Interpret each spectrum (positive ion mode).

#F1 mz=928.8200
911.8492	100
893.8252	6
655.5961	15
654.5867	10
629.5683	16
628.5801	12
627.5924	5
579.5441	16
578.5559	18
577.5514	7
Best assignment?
Best ion formula, uncertain: C59H108NO6+. The selected precursor is its M+2 isotope peak. Elutes at 68.2 min.

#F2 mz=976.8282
959.8784	52
677.6252	11
675.6167	7
653.5911	5
649.5861	13
631.6225	100
629.6000	9	C46H77+
311.2258	5
Identity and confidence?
Best ion formula, uncertain: C63H110NO6+. A better scan would help confirm this. Estimated probability 0.67. Elutes at 68.0 min.

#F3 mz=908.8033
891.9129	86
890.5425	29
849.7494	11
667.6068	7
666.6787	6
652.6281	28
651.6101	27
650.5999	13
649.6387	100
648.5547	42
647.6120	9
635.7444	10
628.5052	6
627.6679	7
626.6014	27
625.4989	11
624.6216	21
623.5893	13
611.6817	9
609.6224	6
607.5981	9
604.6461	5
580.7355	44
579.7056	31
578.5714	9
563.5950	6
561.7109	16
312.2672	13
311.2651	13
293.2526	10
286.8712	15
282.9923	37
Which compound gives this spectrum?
Best ion formula, uncertain: C59H106NO5+. A better scan would help confirm this. Elutes at 68.3 min.

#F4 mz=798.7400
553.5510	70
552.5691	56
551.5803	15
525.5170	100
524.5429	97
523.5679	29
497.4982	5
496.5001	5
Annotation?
Best ion formula, uncertain: C49H98NO6+. The selected precursor is its M+2 isotope peak. Elutes at 67.9 min.

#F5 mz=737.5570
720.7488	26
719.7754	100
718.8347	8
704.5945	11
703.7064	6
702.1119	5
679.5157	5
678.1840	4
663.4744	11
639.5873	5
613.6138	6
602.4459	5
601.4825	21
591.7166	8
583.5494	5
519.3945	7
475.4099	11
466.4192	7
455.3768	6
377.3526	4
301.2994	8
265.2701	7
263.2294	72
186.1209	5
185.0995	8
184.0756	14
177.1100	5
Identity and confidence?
Best ion formula, uncertain: C42H78N2O6P+. A better scan would help confirm this. Some main peaks are unassigned, so the spectrum may be mixed. Elutes at 68.0 min.

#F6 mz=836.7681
819.8088	13
651.5905	9	C41H79O5+ (C11H23NO lost)
591.5714	36	C39H75O3+
577.5651	58
565.5552	21	C37H73O3+
564.1723	4
563.5383	100	C37H71O3+
551.5616	15
549.5306	31
537.5254	69	C35H69O3+
535.5408	6
523.5136	18
What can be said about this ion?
Best ion formula, uncertain: C52H102NO6+. Elutes at 68.1 min.

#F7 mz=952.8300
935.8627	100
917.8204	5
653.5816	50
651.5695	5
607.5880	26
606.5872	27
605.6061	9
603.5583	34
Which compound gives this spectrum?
The ion is C61H110NO6+. A better scan would help confirm this. Elutes at 68.2 min.

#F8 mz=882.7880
882.7963	10	C57H104NO5+ (precursor)
865.7907	100	C57H103NO4+•
637.6552	4
625.5513	6
623.5543	9
611.5927	20
535.5391	49
Best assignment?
Best ion formula, uncertain: C57H104NO5+. A better scan would help confirm this. Estimated probability 0.76. Elutes at 68.1 min.

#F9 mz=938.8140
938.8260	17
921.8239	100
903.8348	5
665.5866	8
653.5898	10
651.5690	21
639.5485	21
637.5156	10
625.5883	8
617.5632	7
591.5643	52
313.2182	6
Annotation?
Best ion formula, uncertain: C60H108NO6+. Elutes at 68.1 min.

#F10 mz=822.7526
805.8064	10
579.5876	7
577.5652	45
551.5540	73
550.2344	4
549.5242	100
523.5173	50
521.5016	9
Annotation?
The ion is C51H100NO6+. A better scan would help confirm this. Elutes at 68.4 min.

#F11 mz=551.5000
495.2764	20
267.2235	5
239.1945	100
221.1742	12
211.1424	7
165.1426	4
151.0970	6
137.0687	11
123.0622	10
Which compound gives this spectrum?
The ion is C35H67O4+. A better scan would help confirm this. Elutes at 67.9 min.

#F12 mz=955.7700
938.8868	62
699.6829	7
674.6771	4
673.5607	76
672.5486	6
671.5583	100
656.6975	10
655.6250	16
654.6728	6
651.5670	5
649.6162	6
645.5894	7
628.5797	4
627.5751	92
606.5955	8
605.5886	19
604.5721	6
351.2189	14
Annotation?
The ion is C61H104NaO6+. A better scan would help confirm this. Elutes at 68.3 min.

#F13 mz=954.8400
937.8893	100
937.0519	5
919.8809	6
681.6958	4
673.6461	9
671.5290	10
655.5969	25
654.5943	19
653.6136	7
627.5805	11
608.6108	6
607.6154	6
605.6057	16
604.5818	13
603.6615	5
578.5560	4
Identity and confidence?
Best ion formula, uncertain: C61H110NO6+. The selected precursor is its M+2 isotope peak. Elutes at 68.3 min.

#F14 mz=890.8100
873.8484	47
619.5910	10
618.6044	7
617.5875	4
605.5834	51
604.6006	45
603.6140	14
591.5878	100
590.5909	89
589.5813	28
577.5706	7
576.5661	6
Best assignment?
Best ion formula, uncertain: C56H106NO6+. The selected precursor is its M+2 isotope peak. Elutes at 68.2 min.

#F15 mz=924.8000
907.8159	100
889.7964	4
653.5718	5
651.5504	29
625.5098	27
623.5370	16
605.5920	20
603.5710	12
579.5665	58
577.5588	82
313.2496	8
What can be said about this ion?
Best ion formula, uncertain: C59H106NO6+. Elutes at 68.1 min.

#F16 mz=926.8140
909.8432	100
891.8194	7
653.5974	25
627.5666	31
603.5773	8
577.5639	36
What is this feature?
Best ion formula, uncertain: C59H108NO6+. Some main peaks are unassigned, so the spectrum may be mixed. Elutes at 68.2 min.

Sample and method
Sample origin: Homo sapiens
Instrument: LTQ Orbitrap Velos
Preparation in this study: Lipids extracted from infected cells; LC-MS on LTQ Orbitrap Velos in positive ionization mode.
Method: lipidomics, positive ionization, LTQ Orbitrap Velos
Dose: MOI 5
Treatment: mock infection
Material: cells
Strain: 2B4
Time: 48 h post-infection
Title: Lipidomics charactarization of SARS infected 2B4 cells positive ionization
Tags: proteomics
